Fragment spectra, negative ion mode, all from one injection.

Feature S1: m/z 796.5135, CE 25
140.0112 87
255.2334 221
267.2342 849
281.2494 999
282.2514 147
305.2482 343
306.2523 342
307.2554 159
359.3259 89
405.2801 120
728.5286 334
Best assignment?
Ion formula probably C41H76NNaO10P-. It comes off at 10.4 min.

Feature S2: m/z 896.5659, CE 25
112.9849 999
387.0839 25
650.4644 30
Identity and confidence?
Ion formula probably C48H83NO12P-. Another ion of the same compound would help confirm this. Much of the strong signal is not assigned to this ion. It comes off at 9.7 min.

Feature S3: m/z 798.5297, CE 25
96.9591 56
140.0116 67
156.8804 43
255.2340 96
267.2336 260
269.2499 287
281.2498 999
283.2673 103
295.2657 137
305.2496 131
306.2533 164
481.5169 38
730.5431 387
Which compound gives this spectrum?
Ion formula probably C41H78NNaO10P-. Another ion of the same compound would help confirm this. It comes off at 11.4 min.

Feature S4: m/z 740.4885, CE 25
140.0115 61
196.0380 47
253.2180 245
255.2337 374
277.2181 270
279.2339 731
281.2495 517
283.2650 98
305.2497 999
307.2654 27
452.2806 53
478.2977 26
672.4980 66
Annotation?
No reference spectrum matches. Candidate ion formulas, none certain: C42H66N3O8- (98% of fragment height). If right, neutral C42H67N3O8, [M-H]-. If C42H66N3O8-: peaks explained: 305.2497 C20H33O2-, 279.2339 C18H31O2-. The spectrum may be mixed. It comes off at 10.4 min.

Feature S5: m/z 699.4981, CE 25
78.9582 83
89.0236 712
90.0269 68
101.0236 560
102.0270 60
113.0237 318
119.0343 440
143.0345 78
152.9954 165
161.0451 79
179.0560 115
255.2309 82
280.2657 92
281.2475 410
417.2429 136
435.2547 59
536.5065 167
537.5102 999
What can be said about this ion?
Composition C39H72O8P-; not identified further. This scan alone may not settle the call. The spectrum may be mixed. It comes off at 9.6 min.

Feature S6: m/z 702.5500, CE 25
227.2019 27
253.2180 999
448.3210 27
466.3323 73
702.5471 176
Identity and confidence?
C39H77NO7P-; most likely C39H78NO7P as [M-H]-. No structure assigned. Class: Glycerophospholipids. It comes off at 10.1 min.

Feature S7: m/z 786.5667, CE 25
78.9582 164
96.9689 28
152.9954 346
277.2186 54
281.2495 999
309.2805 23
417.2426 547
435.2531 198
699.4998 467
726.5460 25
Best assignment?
Fragments: 699.4998 C39H72O8P-, 417.2426 C21H38O6P-, 281.2495 C18H33O2-. Likely the lipid PS O-37:2 (C43H82NO9P, [M-H]-). The spectrum may be mixed. It comes off at 9.6 min.

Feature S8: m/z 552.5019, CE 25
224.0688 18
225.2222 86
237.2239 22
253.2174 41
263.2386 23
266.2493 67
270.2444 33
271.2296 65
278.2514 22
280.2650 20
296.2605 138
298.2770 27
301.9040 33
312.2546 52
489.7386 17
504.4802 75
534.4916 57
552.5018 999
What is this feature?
Fragment formulas: 296.2605 C18H34NO2-, 225.2222 C15H29O-. Tentatively the lipid Cer 34:1;O3 (C34H67NO4, [M-H]-). It comes off at 10.2 min.

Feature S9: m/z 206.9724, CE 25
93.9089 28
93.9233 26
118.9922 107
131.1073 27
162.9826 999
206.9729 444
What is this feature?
Reads as inorganic or metal-containing ion. It comes off at 9.5 min.

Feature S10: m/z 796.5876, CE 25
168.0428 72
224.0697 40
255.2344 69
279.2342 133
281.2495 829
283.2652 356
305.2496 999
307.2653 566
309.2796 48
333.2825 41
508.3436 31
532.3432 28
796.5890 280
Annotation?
C45H83NO8P-; most likely C45H84NO8P as [M-H]-. No structure assigned. Class: Glycerophospholipids. This scan alone may not settle the call. It comes off at 11.1 min.

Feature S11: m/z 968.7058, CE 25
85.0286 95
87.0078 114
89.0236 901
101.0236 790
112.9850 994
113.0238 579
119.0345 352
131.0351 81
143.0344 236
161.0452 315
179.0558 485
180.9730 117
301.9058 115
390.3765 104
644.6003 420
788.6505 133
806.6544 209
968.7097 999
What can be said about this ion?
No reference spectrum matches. No confident formula. Mass differences fit C12H20O10 to 644.6003. It comes off at 11.7 min.

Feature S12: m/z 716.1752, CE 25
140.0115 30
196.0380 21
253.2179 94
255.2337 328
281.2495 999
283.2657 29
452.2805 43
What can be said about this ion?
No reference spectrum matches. Candidate ion formulas, none certain: C26H40NO18P2- (100% of fragment height). If right, neutral C26H41NO18P2, [M-H]-. If C26H40NO18P2-: peaks explained: 281.2495 C18H33O2-, 255.2337 C16H31O2-. The spectrum may be mixed. It comes off at 10.9 min.

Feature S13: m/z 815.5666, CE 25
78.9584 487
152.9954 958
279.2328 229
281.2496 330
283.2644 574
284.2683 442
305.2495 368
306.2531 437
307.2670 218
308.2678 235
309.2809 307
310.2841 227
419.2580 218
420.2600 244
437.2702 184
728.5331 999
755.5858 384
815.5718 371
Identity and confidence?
Ion formula probably C44H81NO10P-. Class: Glycerophospholipids. What was isolated is the M+1 isotope of that ion. It comes off at 10.9 min.

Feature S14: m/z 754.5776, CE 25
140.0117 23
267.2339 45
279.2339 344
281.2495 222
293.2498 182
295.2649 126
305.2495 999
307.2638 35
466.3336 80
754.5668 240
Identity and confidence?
Ion formula probably C43H81NO7P-. It comes off at 10.7 min.

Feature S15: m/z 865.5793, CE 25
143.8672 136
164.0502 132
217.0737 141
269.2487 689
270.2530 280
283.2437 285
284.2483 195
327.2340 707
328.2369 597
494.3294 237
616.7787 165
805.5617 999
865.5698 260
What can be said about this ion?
Ion formula probably C48H83NO10P-. What was isolated is the M+1 isotope of that ion. It comes off at 9.5 min.

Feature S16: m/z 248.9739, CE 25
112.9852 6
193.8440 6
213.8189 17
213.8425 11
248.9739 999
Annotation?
Reads as inorganic or metal-containing ion. It comes off at 10.2 min.

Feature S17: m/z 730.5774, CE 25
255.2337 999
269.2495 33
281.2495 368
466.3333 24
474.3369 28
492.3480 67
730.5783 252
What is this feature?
Peaks explained: 281.2495 C18H33O2-, 255.2337 C16H31O2-. C41H81NO7P-; most likely C41H82NO7P as [M-H]-. No structure assigned. Class: Glycerophospholipids. It comes off at 11.2 min.

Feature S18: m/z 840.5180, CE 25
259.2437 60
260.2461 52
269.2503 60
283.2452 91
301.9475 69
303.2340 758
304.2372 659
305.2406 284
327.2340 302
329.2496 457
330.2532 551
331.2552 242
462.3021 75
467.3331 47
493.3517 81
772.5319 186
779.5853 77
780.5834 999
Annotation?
Composition C46H76NNaO9P-; not identified further. Class: Glycerophospholipids. Another ion of the same compound would help confirm this. The spectrum may be mixed. It comes off at 10.2 min.

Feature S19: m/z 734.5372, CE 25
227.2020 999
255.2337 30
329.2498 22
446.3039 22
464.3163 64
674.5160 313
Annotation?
Fragments: 674.5160 C37H73NO7P-, 227.2020 C14H27O2-. Tentatively the lipid PC O-30:1 (C38H76NO7P, [M+HCOO]-). It comes off at 9.8 min.

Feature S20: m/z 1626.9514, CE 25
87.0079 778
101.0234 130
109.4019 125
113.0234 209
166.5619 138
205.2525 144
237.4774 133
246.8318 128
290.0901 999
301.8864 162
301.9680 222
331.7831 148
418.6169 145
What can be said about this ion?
Ion formula probably C79H140N3O31-. It comes off at 11.0 min.

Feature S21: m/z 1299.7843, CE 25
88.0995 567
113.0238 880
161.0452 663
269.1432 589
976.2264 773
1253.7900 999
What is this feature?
Peaks explained: 161.0452 C6H9O5-, 113.0238 C5H5O3-. Ion formula probably C63H115N2O25-. It comes off at 9.9 min.

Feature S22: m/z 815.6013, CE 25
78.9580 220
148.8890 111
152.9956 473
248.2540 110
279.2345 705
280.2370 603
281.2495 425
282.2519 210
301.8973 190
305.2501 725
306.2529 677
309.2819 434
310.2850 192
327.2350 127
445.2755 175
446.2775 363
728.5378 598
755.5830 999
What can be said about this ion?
Ion formula probably C45H85NO9P-. What was isolated is the M+1 isotope of that ion. It comes off at 10.6 min.

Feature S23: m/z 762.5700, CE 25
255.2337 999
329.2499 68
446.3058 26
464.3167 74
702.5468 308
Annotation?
Assigned ions: 702.5468 C39H77NO7P-, 464.3167 C23H47NO6P-, 255.2337 C16H31O2-. C41H81NO9P-; most likely C40H80NO7P as [M+HCOO]-. No structure assigned. Class: Glycerophospholipids. It comes off at 11.0 min.

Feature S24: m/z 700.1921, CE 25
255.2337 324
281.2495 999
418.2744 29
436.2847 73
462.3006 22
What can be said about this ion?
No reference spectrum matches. No confident formula. The spectrum may be mixed. It comes off at 11.5 min.

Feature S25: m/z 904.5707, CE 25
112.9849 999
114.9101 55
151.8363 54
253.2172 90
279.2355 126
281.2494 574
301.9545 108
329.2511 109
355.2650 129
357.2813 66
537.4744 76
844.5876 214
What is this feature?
Ion formula probably C48H84NNaO11P-. Another ion of the same compound would help confirm this. It comes off at 9.8 min.

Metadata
Species: Homo sapiens
Instrument: ABI Sciex 6600 TripleTOF
Preparation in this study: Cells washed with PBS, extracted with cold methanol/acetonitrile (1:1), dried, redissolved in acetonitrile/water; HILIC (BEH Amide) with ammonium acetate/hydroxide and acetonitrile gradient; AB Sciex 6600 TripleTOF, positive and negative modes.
Study design: Untargeted metabolomics of wild-type and circLARP2-deficient (CRISPR knockout) PLC hepatocellular carcinoma cells. The study asks how loss of this circular RNA changes cellular metabolism and lipid content.
Run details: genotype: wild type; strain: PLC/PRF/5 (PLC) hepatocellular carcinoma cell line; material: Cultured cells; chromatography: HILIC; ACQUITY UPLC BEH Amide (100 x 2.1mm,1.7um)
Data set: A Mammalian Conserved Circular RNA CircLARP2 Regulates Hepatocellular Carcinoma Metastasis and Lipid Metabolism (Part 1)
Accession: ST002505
